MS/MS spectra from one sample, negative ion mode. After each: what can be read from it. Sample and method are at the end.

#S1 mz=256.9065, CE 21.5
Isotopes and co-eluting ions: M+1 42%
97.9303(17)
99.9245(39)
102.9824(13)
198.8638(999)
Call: Reads as inorganic or metal-containing ion. This scan alone may not settle the call. (p = 0.78). tR 10.8 min.

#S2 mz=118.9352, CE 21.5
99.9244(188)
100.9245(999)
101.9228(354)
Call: Reads as inorganic or metal-containing ion. This scan alone may not settle the call. (p = 0.78) The spectrum may be mixed. tR 10.8 min.

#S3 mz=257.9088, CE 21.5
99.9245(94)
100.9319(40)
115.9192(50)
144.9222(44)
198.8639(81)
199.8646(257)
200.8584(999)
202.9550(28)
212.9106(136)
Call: Reads as inorganic or metal-containing ion. (p = 0.80). tR 10.8 min.

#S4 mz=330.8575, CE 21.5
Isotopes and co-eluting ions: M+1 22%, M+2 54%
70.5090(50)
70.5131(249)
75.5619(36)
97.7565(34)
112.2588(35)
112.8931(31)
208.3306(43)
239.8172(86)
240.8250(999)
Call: Reads as inorganic or metal-containing ion. This scan alone may not settle the call. (p = 0.78). tR 10.8 min.

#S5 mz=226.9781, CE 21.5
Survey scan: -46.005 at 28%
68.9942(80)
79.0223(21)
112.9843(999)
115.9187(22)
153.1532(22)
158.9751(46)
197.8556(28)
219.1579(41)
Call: Reads as inorganic or metal-containing ion. This scan alone may not settle the call. (p = 0.71). tR 10.8 min.

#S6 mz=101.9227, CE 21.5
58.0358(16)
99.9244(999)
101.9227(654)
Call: Reads as inorganic or metal-containing ion. This scan alone may not settle the call. (p = 0.78) The spectrum may be mixed. tR 10.8 min.

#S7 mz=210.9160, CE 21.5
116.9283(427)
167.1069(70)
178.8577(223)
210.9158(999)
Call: Reads as inorganic or metal-containing ion. (p = 0.80). tR 10.8 min.

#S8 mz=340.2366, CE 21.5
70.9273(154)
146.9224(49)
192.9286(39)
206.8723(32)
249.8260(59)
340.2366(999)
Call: Tentative composition C23H31O2-. The selected precursor is its M+1 isotope peak. tR 10.8 min.

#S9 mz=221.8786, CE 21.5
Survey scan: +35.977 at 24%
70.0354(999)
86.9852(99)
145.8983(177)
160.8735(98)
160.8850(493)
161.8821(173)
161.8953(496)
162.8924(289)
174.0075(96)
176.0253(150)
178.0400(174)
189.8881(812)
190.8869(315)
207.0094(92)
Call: Reads as inorganic or metal-containing ion. (p = 0.80). tR 10.8 min.

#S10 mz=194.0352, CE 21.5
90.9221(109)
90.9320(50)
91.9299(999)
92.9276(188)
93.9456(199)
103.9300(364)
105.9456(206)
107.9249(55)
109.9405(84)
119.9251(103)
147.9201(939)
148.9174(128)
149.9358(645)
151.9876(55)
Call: Reads as inorganic or metal-containing ion. (p = 0.80) The spectrum may be mixed. tR 10.8 min.

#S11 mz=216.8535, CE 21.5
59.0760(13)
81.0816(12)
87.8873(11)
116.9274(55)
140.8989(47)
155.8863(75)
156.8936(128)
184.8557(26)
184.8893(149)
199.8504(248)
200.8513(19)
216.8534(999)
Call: Reads as inorganic or metal-containing ion. (p = 0.80). tR 10.8 min.

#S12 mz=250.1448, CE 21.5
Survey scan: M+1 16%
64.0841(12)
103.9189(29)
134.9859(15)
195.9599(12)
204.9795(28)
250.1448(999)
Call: Reads as inorganic or metal-containing ion. This scan alone may not settle the call. (p = 0.78). tR 10.8 min.

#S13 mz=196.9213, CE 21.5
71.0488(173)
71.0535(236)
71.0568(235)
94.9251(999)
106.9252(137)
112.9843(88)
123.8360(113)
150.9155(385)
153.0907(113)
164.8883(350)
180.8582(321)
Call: Reads as inorganic or metal-containing ion. (p = 0.80). tR 10.8 min.

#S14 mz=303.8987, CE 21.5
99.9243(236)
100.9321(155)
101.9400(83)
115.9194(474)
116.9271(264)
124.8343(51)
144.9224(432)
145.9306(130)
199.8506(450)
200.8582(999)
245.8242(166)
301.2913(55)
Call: Reads as inorganic or metal-containing ion. (p = 0.80). tR 10.9 min.

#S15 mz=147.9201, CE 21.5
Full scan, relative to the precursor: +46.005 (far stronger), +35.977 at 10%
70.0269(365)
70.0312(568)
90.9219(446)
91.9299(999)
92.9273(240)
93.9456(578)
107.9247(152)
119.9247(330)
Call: Reads as inorganic or metal-containing ion. (p = 0.80). tR 10.9 min.

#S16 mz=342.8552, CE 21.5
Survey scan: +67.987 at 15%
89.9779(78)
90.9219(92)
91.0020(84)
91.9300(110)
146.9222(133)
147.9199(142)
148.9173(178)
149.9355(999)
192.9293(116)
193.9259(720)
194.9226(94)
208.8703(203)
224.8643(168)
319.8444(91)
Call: Reads as inorganic or metal-containing ion. (p = 0.80). tR 10.9 min.

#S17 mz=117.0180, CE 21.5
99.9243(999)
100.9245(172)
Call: Reads as inorganic or metal-containing ion. This scan alone may not settle the call. (p = 0.78) The spectrum may be mixed. tR 10.9 min.

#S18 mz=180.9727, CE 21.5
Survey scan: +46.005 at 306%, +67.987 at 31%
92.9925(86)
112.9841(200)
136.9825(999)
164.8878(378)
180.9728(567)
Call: Reads as inorganic or metal-containing ion. (p = 0.80). tR 10.9 min.

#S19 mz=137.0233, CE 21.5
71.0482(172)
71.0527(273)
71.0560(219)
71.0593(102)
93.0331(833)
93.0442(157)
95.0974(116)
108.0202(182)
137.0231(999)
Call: Mass differences fit CO2 to 93.0331. The spectrum may be mixed. tR 10.9 min.

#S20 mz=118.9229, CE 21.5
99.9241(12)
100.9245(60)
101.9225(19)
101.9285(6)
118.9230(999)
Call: Reads as inorganic or metal-containing ion. (p = 0.80). tR 10.9 min.

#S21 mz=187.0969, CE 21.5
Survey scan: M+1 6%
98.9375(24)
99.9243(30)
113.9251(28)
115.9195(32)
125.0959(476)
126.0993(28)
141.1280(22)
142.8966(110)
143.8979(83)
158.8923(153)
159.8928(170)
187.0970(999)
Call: Reads as inorganic or metal-containing ion. This scan alone may not settle the call. (p = 0.78). tR 10.9 min.

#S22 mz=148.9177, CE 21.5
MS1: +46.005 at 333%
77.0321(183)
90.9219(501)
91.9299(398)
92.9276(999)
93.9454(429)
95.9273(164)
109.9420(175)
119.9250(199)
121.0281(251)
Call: Reads as inorganic or metal-containing ion. (p = 0.80). tR 10.9 min.

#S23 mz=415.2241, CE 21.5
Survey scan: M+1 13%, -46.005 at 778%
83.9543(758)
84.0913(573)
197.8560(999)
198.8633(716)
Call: Tentative composition C23H31N2O5-. This ion alone may not settle the call. Much of the strong signal is not assigned to this ion. tR 10.9 min.

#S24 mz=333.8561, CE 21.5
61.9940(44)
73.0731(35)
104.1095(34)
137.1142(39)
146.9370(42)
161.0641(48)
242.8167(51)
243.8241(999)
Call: Reads as inorganic or metal-containing ion. This scan alone may not settle the call. (p = 0.78). tR 10.9 min.

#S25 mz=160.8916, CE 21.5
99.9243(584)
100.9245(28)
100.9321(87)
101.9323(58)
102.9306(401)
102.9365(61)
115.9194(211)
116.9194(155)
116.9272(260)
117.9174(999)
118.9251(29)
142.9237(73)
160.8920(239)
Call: Reads as inorganic or metal-containing ion. (p = 0.80) The spectrum may be mixed. tR 10.9 min.

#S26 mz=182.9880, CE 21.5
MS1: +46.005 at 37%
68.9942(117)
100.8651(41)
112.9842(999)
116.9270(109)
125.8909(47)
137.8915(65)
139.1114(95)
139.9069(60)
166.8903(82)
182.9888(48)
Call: Reads as inorganic or metal-containing ion. This scan alone may not settle the call. (p = 0.78). tR 10.9 min.

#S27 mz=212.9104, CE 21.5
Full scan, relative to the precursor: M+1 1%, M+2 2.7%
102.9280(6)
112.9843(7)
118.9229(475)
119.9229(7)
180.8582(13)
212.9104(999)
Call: Reads as inorganic or metal-containing ion. (p = 0.80). tR 10.9 min.

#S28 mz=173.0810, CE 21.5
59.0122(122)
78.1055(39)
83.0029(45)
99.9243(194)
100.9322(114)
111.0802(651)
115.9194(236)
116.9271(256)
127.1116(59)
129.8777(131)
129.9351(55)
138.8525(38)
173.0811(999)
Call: Reads as inorganic or metal-containing ion. This scan alone may not settle the call. (p = 0.78). tR 10.9 min.

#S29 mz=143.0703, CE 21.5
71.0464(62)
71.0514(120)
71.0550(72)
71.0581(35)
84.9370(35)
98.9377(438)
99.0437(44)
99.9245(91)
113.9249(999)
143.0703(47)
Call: Reads as inorganic or metal-containing ion. (p = 0.80) The spectrum may be mixed. tR 10.9 min.

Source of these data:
Source: Solanum lycopersicum
Acquired on: Thermo Q Exactive Plus Orbitrap
Preparation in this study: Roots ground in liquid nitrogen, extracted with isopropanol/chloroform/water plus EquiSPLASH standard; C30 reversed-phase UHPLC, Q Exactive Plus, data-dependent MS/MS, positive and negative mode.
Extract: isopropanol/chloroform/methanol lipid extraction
Treatment: control (no waterlogging)
Method: C30 reversed phase, negative mode
Strain: Moneymaker
Material: roots
Project: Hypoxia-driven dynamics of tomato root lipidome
